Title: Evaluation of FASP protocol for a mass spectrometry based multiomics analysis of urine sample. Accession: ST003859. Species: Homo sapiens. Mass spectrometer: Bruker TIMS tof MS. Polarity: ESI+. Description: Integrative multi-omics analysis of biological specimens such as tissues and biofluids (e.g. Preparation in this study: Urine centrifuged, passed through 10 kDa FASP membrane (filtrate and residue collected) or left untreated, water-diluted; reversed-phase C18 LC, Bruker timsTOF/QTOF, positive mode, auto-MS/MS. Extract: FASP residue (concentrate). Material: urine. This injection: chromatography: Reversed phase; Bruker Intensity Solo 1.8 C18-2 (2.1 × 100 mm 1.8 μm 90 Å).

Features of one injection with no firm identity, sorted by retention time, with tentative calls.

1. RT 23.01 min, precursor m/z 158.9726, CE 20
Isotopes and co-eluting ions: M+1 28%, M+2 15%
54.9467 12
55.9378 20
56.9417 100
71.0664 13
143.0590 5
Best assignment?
Likely inorganic or metal-containing ion.

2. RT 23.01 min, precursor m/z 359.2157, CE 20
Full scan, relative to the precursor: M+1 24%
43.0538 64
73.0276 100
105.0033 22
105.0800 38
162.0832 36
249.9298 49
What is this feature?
Low-mass fragments fit 73.0276 C3H5O2+, 43.0538 C3H7+.

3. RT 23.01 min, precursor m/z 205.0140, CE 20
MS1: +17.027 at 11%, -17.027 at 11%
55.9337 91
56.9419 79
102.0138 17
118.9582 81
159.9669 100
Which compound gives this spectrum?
Likely inorganic or metal-containing ion.
